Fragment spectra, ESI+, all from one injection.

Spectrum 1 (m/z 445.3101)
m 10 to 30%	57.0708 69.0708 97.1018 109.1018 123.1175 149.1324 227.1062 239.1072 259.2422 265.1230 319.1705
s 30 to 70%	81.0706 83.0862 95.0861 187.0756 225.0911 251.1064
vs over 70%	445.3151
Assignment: Low-mass fragments fit 123.1175 C9H15+, 109.1018 C8H13+, 97.1018 C7H13+, 95.0861 C7H11+, 83.0862 C6H11+, 81.0706 C6H9+. Elutes at 13.1 min.

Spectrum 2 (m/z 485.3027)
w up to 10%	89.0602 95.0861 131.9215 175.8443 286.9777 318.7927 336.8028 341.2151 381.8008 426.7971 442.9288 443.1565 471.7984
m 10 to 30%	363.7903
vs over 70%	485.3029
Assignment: Tentative composition C31H42NaO3+. This ion alone may not settle the call. Elutes at 13.2 min.

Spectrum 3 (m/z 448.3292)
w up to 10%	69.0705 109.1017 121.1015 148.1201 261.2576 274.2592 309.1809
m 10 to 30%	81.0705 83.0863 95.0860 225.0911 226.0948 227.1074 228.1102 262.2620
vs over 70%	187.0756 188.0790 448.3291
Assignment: Composition C31H43O2+; not identified further. Likely class: Prenol lipids. What was isolated is the M+1 isotope of that ion. Estimated probability 0.91. Elutes at 13.0 min.

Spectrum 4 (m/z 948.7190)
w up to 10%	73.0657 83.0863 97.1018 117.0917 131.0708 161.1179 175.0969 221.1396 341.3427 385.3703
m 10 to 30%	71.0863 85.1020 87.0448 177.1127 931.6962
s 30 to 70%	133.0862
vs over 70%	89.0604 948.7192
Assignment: Likely formula C48H98O16 ([M+NH4]+, ion C48H102NO16+). Estimated probability 0.87. Elutes at 13.1 min.
Peaks:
- m/z 71.0863 C5H11+
- m/z 73.0657 C4H9O+
- m/z 85.1020 C6H13+
- m/z 87.0448 C4H7O2+
- m/z 89.0604 C4H9O2+
- m/z 97.1018 C7H13+
- m/z 117.0917 C6H13O2+
- m/z 131.0708 C6H11O3+
- m/z 133.0862 C6H13O3+
- m/z 161.1179 C8H17O3+
- m/z 177.1127 C8H17O4+
- m/z 221.1396 C10H21O5+
- m/z 341.3427 C22H45O2+
- m/z 385.3703 C24H49O3+
- m/z 931.6962 C48H99O16+ loss of NH3
- m/z 948.7192 C48H102NO16+ (precursor)
Ranked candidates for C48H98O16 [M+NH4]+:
- CCCCCCCCCCCCCCCCCCOCCOCCOCCOCCOCCOCCOCCOCCOCCOCCOCCOCCOCCOCCOCCO 48%
- not listed 52%

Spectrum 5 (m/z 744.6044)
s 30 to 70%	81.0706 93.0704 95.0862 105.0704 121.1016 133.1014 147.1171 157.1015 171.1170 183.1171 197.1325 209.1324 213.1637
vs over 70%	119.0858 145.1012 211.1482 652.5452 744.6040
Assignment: Low-mass fragments fit 157.1015 C12H13+, 147.1171 C11H15+, 133.1014 C10H13+, 121.1016 C9H13+, 119.0858 C9H11+, 105.0704 C8H9+, 95.0862 C7H11+, 93.0704 C7H9+, 81.0706 C6H9+. Elutes at 13.1 min.

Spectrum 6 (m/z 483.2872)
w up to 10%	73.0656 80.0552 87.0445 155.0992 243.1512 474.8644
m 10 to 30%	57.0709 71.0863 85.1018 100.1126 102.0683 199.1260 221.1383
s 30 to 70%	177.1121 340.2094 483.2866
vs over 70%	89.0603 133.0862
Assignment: Low-mass fragments fit 133.0862 C6H13O3+, 100.1126 C6H14N+, 89.0603 C4H9O2+, 87.0445 C4H7O2+, 85.1018 C6H13+, 73.0656 C4H9O+, 71.0863 C5H11+. Elutes at 13.0 min.

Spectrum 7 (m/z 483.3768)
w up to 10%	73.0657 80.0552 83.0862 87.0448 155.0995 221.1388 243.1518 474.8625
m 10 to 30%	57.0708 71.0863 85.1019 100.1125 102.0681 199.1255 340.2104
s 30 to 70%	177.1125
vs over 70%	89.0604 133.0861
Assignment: Low-mass fragments fit 133.0861 C6H13O3+, 100.1125 C6H14N+, 89.0604 C4H9O2+, 87.0448 C4H7O2+, 85.1019 C6H13+, 83.0862 C6H11+, 71.0863 C5H11+. Elutes at 13.0 min.

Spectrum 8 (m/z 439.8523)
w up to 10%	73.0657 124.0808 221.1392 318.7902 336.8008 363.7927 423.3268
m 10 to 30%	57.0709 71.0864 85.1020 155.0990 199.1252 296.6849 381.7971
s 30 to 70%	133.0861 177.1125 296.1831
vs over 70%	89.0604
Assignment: Low-mass fragments fit 133.0861 C6H13O3+, 89.0604 C4H9O2+, 85.1020 C6H13+. Elutes at 13.2 min.

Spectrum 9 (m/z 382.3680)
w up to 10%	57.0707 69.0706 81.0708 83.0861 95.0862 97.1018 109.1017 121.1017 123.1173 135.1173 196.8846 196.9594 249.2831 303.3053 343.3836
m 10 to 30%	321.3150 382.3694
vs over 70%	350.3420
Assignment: Composition C24H48NO2+; not identified further. Elutes at 13.0 min.

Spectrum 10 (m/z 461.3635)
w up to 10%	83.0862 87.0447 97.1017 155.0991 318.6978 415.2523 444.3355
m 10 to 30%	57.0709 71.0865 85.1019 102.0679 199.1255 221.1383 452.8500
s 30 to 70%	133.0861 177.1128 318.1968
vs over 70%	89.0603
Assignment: Tentative composition C29H49O4+. Estimated probability 0.77. Elutes at 13.1 min.
Peaks:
- m/z 57.0709 C4H9+
- m/z 71.0865 C5H11+
- m/z 83.0862 C6H11+
- m/z 85.1019 C6H13+
- m/z 87.0447 C4H7O2+
- m/z 97.1017 C7H13+

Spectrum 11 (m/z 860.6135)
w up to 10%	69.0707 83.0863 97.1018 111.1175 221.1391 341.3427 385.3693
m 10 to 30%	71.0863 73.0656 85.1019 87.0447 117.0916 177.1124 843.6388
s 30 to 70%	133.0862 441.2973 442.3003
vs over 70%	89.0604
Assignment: Low-mass fragments fit 133.0862 C6H13O3+, 117.0916 C6H13O2+, 97.1018 C7H13+, 89.0604 C4H9O2+, 87.0447 C4H7O2+, 85.1019 C6H13+, 83.0863 C6H11+, 73.0656 C4H9O+, 71.0863 C5H11+. Elutes at 13.2 min.

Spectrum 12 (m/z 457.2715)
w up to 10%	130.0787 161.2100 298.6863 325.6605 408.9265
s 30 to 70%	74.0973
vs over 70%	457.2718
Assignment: Tentative composition C26H42KO4+. This ion alone may not settle the call. Elutes at 12.9 min.

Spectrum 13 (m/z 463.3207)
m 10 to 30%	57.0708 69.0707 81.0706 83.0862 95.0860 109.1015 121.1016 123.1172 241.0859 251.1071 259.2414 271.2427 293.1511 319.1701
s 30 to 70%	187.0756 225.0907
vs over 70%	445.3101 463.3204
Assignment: Tentative composition C31H43O3+. Likely class: Prenol lipids. Estimated probability 0.88. Elutes at 13.1 min.
Peaks:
- m/z 57.0708 C4H9+
- m/z 69.0707 C5H9+
- m/z 81.0706 C6H9+
- m/z 83.0862 C6H11+
- m/z 95.0860 C7H11+
- m/z 109.1015 C8H13+
- m/z 121.1016 C9H13+
- m/z 123.1172 C9H15+
- m/z 187.0756 C12H11O2+
- m/z 251.1071 C17H15O2+
- m/z 271.2427 C20H31+ loss of C11H12O3
- m/z 319.1701 C22H23O2+ loss of C9H20O
- m/z 463.3204 C31H43O3+ (precursor)

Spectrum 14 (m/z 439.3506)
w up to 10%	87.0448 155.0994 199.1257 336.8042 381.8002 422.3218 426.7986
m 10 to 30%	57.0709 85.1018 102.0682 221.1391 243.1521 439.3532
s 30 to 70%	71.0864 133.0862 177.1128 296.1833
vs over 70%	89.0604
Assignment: Low-mass fragments fit 133.0862 C6H13O3+, 89.0604 C4H9O2+, 87.0448 C4H7O2+, 85.1018 C6H13+. Elutes at 13.3 min.

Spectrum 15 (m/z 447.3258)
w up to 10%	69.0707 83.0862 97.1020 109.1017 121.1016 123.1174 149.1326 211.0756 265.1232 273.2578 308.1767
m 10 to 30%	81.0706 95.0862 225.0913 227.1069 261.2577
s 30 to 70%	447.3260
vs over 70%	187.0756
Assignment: Likely formula C31H42O2 ([M+H]+, ion C31H43O2+). Likely class: Prenol lipids. Estimated probability 0.74. Elutes at 13.1 min.
Peaks:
- m/z 81.0706 C6H9+
- m/z 83.0862 C6H11+
- m/z 95.0862 C7H11+
- m/z 109.1017 C8H13+
- m/z 121.1016 C9H13+
- m/z 187.0756 C12H11O2+
- m/z 211.0756 C14H11O2+
- m/z 225.0913 C15H13O2+
- m/z 227.1069 C15H15O2+
- m/z 265.1232 C18H17O2+ loss of C13H26
- m/z 447.3260 C31H43O2+ (precursor)
Ranked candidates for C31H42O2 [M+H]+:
- CC(=CCCC(C)=CCC1=C(C)C(=O)c2ccccc2C1=O)CCC=C(C)CCCC(C)C (in silico) 12%
- CC(C)=CCCC(C)=CCCC(C)=CCCC1(C)CCc2c(C)c(O)c3ccccc3c2O1 4%
- not listed 84%

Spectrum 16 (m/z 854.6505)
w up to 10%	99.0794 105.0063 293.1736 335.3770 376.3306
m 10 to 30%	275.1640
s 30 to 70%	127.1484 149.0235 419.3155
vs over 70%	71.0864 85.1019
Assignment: Tentative composition C52H88NO8+. This ion alone may not settle the call. Estimated probability 0.70. Elutes at 13.3 min.
Peaks:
- m/z 71.0864 C5H11+
- m/z 85.1019 C6H13+
- m/z 127.1484 C9H19+
- m/z 149.0235 C8H5O3+

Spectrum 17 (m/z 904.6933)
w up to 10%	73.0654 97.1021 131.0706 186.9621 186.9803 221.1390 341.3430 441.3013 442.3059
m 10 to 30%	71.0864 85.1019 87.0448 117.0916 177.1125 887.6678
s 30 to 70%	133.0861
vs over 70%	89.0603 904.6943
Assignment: Likely formula C46H94O15 ([M+NH4]+, ion C46H98NO15+). Estimated probability 0.85. Elutes at 13.2 min.
Peaks:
- m/z 71.0864 C5H11+
- m/z 73.0654 C4H9O+
- m/z 85.1019 C6H13+
- m/z 87.0448 C4H7O2+
- m/z 89.0603 C4H9O2+
- m/z 97.1021 C7H13+
- m/z 117.0916 C6H13O2+
- m/z 131.0706 C6H11O3+
- m/z 133.0861 C6H13O3+
- m/z 177.1125 C8H17O4+
- m/z 221.1390 C10H21O5+
- m/z 341.3430 C22H45O2+
- m/z 441.3013 C28H41O4+
- m/z 904.6943 C46H98NO15+ (precursor)
Ranked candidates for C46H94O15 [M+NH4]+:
- CCCCCCCCCCCCCCCCCCOCCOCCOCCOCCOCCOCCOCCOCCOCCOCCOCCOCCOCCOCCO 48%
- not listed 52%

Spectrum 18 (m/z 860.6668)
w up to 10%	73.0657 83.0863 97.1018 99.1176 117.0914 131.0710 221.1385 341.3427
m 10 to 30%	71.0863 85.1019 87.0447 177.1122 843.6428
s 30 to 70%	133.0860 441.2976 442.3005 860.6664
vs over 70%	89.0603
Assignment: Likely formula C44H90O14 ([M+NH4]+, ion C44H94NO14+). Estimated probability 0.79. Elutes at 13.3 min.
Peaks:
- m/z 71.0863 C5H11+
- m/z 73.0657 C4H9O+
- m/z 83.0863 C6H11+
- m/z 85.1019 C6H13+
- m/z 87.0447 C4H7O2+
- m/z 89.0603 C4H9O2+
- m/z 97.1018 C7H13+
- m/z 99.1176 C7H15+
- m/z 117.0914 C6H13O2+
- m/z 133.0860 C6H13O3+
- m/z 177.1122 C8H17O4+
- m/z 221.1385 C10H21O5+
- m/z 341.3427 C22H45O2+
- m/z 843.6428 C44H91O14+ loss of NH3
- m/z 860.6664 C44H94NO14+ (precursor)
Ranked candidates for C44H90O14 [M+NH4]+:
- CCCCCCCCCCCCCCCCCCOCCOCCOCCOCCOCCOCCOCCOCCOCCOCCOCCOCCOCCO 44%
- not listed 56%

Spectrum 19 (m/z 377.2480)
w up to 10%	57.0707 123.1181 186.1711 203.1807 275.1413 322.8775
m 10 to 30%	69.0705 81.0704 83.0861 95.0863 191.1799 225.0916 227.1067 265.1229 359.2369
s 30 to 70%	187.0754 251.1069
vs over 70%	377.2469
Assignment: Low-mass fragments fit 95.0863 C7H11+, 83.0861 C6H11+, 81.0704 C6H9+, 69.0705 C5H9+. Elutes at 13.0 min.

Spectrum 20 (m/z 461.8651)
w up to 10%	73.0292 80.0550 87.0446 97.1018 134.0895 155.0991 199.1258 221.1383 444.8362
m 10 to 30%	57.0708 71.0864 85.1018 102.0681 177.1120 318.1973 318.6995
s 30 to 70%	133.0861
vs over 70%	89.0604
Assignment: Low-mass fragments fit 133.0861 C6H13O3+, 97.1018 C7H13+, 89.0604 C4H9O2+, 87.0446 C4H7O2+, 85.1018 C6H13+, 73.0292 C3H5O2+. Elutes at 13.1 min.

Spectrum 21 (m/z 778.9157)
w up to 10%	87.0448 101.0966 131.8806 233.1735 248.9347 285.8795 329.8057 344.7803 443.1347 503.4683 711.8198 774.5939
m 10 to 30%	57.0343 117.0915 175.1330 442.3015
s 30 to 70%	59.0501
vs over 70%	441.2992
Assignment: Low-mass fragments fit 117.0915 C6H13O2+, 101.0966 C6H13O+, 87.0448 C4H7O2+. Elutes at 13.2 min.

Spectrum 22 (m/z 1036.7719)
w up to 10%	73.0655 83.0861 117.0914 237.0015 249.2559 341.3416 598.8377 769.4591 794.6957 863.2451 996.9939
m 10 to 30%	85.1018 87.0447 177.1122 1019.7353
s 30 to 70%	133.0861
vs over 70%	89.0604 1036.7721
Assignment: Likely formula C52H106O18 ([M+NH4]+, ion C52H110NO18+). Estimated probability 0.81. Elutes at 13.0 min.
Peaks:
- m/z 73.0655 C4H9O+
- m/z 83.0861 C6H11+
- m/z 85.1018 C6H13+
- m/z 87.0447 C4H7O2+
- m/z 89.0604 C4H9O2+
- m/z 117.0914 C6H13O2+
- m/z 133.0861 C6H13O3+
- m/z 177.1122 C8H17O4+
- m/z 1036.7721 C52H110NO18+ (precursor)
Ranked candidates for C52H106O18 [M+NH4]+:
- CCCCCCCCCCCCCCCCCCOCCOCCOCCOCCOCCOCCOCCOCCOCCOCCOCCOCCOCCOCCOCCOCCOCCO 48%
- not listed 52%

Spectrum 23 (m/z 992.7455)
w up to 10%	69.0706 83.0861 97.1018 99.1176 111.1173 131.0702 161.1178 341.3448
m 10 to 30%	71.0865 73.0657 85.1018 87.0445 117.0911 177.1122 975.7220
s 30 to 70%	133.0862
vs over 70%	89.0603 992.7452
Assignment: Tentatively CCCCCCCCCCCCCCCCCCOCCOCCOCCOCCOCCOCCOCCOCCOCCOCCOCCOCCOCCOCCOCCOCCO or a related isomer (C50H102O17, [M+NH4]+). Estimated probability 0.51. Elutes at 13.0 min.
Peaks:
- m/z 71.0865 C5H11+
- m/z 73.0657 C4H9O+
- m/z 83.0861 C6H11+
- m/z 85.1018 C6H13+
- m/z 87.0445 C4H7O2+
- m/z 89.0603 C4H9O2+
- m/z 97.1018 C7H13+
- m/z 111.1173 C8H15+
- m/z 117.0911 C6H13O2+
- m/z 131.0702 C6H11O3+
- m/z 133.0862 C6H13O3+
- m/z 161.1178 C8H17O3+
- m/z 177.1122 C8H17O4+
- m/z 975.7220 C50H103O17+ loss of NH3
- m/z 992.7452 C50H106NO17+ (precursor)
Ranked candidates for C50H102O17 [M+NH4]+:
- CCCCCCCCCCCCCCCCCCOCCOCCOCCOCCOCCOCCOCCOCCOCCOCCOCCOCCOCCOCCOCCOCCO 51%
- CC(C)CCCCCCCCCCCCCCCOCCOCCOCCOCCOCCOCCOCCOCCOCCOCCOCCOCCOCCOCCOCCOCCO 4%
- not listed 45%

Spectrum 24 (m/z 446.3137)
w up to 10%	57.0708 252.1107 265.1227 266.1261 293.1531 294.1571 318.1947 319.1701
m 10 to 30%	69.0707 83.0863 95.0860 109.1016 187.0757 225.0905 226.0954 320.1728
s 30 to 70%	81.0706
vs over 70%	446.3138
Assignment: Low-mass fragments fit 109.1016 C8H13+, 95.0860 C7H11+, 83.0863 C6H11+, 81.0706 C6H9+, 69.0707 C5H9+. Elutes at 12.9 min.

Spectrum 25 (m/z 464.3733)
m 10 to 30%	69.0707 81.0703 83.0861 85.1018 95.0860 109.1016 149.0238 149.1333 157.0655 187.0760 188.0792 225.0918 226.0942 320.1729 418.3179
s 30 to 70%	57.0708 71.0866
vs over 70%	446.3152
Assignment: Low-mass fragments fit 149.1333 C11H17+, 109.1016 C8H13+, 95.0860 C7H11+, 85.1018 C6H13+, 83.0861 C6H11+, 81.0703 C6H9+. Elutes at 13.2 min.

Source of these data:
Source: Halapricum desulfurican
Mass spectrometer: Q Exactive
Material: archaeal cells, intact polar lipids
Strain: HSR12-1
Project: Lipidome of archaea From Hypersaline Lakes1
Keywords: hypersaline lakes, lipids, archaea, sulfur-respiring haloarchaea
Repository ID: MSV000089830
